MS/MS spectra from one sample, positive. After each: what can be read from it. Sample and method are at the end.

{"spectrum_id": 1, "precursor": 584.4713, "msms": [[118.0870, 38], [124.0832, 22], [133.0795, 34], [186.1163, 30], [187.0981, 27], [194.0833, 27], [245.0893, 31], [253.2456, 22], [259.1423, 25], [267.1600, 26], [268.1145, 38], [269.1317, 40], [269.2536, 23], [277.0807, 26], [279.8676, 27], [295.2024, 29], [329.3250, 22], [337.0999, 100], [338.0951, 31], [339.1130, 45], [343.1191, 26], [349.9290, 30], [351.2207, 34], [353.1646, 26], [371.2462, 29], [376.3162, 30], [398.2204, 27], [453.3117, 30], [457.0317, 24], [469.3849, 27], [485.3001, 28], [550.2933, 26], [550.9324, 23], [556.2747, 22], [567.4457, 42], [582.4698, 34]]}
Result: Best ion formula, uncertain: C30H66NO9+. A better scan would help confirm this. Some main peaks are unassigned, so the spectrum may be mixed. tR 7.4 min.

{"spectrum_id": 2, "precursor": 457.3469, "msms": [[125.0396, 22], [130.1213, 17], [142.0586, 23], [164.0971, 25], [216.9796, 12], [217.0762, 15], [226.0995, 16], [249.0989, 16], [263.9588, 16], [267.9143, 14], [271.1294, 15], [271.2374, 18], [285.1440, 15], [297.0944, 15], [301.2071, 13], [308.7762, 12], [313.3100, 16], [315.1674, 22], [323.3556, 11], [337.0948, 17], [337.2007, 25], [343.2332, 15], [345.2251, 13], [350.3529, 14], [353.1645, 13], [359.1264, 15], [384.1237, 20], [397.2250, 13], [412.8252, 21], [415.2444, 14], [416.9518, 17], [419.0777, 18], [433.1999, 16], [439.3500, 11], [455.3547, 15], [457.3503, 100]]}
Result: Best ion formula, uncertain: C24H50NaO6+. Another ion of the same compound would help confirm this. Some main peaks are unassigned, so the spectrum may be mixed. tR 7.5 min.

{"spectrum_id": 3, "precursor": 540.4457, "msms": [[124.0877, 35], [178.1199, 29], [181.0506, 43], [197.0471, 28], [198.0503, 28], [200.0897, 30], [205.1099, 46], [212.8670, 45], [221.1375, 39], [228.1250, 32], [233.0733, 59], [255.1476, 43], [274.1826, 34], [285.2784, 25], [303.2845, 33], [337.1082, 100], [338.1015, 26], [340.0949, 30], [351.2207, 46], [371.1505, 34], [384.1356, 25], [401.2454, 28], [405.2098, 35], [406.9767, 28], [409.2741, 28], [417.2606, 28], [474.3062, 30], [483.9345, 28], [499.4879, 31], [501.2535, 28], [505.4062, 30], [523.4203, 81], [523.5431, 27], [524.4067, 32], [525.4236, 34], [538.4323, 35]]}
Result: Best ion formula, uncertain: C28H62NO8+. A better scan would help confirm this. Some main peaks are unassigned, so the spectrum may be mixed. tR 7.5 min.

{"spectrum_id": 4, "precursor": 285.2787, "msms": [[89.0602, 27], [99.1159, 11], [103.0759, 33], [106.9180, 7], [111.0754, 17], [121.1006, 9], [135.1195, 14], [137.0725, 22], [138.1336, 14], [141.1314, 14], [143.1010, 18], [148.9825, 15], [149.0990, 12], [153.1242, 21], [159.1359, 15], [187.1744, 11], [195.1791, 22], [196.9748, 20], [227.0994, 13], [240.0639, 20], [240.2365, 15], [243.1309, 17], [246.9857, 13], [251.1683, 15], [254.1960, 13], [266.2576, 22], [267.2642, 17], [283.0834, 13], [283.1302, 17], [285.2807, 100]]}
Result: Best ion formula, uncertain: C18H37O2+. Some main peaks are unassigned, so the spectrum may be mixed. tR 7.5 min.

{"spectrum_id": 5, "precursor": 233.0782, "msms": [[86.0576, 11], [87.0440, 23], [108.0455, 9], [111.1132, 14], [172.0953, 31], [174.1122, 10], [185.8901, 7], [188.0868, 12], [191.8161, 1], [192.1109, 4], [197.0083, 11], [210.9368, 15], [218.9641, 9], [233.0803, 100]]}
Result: By mass alone: 87.0440 C4H7O2+. No formula scored well. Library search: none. tR 7.5 min.

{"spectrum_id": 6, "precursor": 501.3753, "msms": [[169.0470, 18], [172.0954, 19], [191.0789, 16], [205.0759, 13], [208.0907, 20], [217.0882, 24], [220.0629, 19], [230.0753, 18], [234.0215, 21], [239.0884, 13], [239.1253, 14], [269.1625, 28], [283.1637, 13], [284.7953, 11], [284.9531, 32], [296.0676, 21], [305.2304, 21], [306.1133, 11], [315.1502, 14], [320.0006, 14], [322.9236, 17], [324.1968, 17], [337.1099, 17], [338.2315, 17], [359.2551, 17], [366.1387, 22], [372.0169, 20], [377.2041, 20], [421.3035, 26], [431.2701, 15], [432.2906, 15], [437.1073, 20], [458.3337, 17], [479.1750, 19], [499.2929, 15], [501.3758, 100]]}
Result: The ion is C26H54NaO7+. Another ion of the same compound would help confirm this. Some main peaks are unassigned, so the spectrum may be mixed. tR 7.6 min.

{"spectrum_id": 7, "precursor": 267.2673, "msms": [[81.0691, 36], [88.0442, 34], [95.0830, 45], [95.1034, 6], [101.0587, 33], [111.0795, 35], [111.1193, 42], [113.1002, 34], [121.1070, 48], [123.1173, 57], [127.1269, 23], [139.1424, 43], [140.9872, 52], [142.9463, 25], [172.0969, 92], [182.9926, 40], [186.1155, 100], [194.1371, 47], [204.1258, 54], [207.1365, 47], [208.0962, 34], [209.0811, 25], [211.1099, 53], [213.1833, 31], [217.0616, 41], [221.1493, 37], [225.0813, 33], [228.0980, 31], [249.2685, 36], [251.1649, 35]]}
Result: The ion is C18H35O+. A better scan would help confirm this. Some main peaks are unassigned, so the spectrum may be mixed. tR 7.6 min.

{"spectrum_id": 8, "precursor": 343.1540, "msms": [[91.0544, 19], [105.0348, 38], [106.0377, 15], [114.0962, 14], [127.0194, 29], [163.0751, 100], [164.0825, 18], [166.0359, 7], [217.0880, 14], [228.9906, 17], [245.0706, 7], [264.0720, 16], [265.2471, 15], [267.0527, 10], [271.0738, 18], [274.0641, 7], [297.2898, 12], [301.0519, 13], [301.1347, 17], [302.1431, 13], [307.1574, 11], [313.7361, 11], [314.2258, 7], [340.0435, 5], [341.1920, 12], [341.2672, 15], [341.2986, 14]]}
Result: [M+H]+ of C20H22O5; probably Di(propylene glycol) dibenzoate, CC(COCC(C)OC(=O)c1ccccc1)OC(=O)c1ccccc1 or a near isomer. tR 7.6 min.
Ranked candidates for C20H22O5 [M+H]+: Di(propylene glycol) dibenzoate, CC(COCC(C)OC(=O)c1ccccc1)OC(=O)c1ccccc1: 43%; 2-(2-benzoyloxypropoxy)propyl benzoate, CC(COC(=O)c1ccccc1)OCC(C)OC(=O)c1ccccc1: 6%; 3-(3-benzoyloxypropoxy)propyl benzoate, O=C(OCCCOCCCOC(=O)c1ccccc1)c1ccccc1: 6%; none of these: 45%
Annotated peaks: 217.0880 = C13H13O3+; 163.0751 = C10H11O2+; 105.0348 = C7H5O+; 91.0544 = C7H7+

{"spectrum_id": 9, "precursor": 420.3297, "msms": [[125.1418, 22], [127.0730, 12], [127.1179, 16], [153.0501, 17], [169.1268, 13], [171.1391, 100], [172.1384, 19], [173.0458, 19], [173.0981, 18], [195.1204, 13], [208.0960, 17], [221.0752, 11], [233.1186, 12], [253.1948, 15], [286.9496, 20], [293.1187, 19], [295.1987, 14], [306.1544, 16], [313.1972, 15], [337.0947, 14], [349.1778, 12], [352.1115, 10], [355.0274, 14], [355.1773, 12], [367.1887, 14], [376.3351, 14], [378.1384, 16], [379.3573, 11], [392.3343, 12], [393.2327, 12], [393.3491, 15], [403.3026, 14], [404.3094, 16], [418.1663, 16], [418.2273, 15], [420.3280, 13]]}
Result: Best ion formula, uncertain: C22H46NO6+. A better scan would help confirm this. Some main peaks are unassigned, so the spectrum may be mixed. tR 7.6 min.

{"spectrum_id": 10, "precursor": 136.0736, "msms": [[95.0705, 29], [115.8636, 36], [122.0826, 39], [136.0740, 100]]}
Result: Best ion formula, uncertain: C6H11NNaO+. A better scan would help confirm this. tR 7.6 min.

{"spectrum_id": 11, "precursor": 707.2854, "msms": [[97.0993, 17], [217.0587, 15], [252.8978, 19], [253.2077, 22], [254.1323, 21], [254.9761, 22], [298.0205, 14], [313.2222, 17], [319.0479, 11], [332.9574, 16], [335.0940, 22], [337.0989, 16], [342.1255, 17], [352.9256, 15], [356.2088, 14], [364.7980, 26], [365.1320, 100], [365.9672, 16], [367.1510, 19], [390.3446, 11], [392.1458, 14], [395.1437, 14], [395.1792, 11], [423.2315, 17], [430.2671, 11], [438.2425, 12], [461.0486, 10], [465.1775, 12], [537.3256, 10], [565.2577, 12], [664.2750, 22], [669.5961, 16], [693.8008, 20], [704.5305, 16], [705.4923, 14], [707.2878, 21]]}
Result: Tentatively Di(propylene glycol) dibenzoate, CC(COCC(C)OC(=O)c1ccccc1)OC(=O)c1ccccc1 or a related isomer (C20H22O5, [2M+Na]+). Another ion of the same compound would help confirm this. tR 7.6 min.
Annotated peaks: 707.2878 = C40H44NaO10+ (precursor); 319.0479 = C15H11O8+

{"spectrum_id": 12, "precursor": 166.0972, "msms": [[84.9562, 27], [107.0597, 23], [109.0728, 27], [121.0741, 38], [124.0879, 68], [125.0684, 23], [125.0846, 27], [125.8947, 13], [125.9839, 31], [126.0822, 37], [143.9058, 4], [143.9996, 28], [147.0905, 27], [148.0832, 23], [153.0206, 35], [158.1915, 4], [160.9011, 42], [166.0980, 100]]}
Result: Best ion formula, uncertain: C8H12N3O+. A better scan would help confirm this. tR 7.7 min.

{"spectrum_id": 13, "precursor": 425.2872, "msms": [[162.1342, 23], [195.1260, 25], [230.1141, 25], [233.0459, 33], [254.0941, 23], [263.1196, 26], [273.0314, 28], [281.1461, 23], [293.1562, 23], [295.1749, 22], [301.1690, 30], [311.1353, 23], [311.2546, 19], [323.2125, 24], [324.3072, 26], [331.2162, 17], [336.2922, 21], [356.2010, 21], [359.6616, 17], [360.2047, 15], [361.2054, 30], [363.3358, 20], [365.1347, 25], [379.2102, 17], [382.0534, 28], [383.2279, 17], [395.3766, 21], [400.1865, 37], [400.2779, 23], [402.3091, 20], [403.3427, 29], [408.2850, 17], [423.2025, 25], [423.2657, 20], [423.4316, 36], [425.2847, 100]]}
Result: Best ion formula, uncertain: C22H42NaO6+. Another ion of the same compound would help confirm this. Some main peaks are unassigned, so the spectrum may be mixed. tR 7.7 min.

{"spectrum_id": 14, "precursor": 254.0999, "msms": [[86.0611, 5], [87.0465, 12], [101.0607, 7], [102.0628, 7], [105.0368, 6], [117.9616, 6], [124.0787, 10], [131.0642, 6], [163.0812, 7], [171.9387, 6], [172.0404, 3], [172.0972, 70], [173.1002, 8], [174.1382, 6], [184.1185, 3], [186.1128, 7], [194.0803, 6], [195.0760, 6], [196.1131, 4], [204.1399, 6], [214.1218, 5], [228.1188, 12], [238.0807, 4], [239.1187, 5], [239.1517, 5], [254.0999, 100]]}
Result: Best ion formula, uncertain: C10H17NNaO5+. tR 7.7 min.
Ranked candidates for C10H17NO5 [M+Na]+: 2-[acetyl(2-acetyloxyethyl)amino]ethyl acetate, CC(=O)OCCN(CCOC(C)=O)C(C)=O: 38%; none of these: 62%
Annotated peaks: 254.0999 = C10H17NNaO5+ (precursor); 186.1128 = C9H16NO3+ (CHNaO2 lost); 172.0972 = C8H14NO3+ (C2H3NaO2 lost); 101.0607 = C5H9O2+; 86.0611 = C4H8NO+

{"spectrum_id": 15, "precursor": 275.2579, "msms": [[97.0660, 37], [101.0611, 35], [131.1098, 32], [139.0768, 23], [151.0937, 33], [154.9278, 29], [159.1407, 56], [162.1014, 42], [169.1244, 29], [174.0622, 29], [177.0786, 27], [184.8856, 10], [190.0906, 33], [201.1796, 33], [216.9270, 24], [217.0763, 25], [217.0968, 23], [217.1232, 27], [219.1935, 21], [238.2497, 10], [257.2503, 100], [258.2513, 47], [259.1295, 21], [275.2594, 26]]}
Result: Best ion formula, uncertain: C16H35O3+. A better scan would help confirm this. tR 7.8 min.

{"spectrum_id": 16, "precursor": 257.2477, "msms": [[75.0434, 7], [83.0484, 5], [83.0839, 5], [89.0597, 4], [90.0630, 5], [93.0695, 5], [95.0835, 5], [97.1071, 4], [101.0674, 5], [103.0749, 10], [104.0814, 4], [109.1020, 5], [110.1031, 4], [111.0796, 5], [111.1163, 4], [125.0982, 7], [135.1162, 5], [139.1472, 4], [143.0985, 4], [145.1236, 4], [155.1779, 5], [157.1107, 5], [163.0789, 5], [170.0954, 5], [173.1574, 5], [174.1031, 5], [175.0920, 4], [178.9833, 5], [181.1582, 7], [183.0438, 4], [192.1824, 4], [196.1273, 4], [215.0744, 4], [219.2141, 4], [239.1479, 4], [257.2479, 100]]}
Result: The ion is C16H33O2+. tR 7.8 min.

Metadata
Source: Homo sapiens
MS platform: maXis (Bruker Daltonics maXis series)
Preparation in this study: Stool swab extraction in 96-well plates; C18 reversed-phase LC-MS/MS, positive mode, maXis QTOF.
Material: human stool
Dataset: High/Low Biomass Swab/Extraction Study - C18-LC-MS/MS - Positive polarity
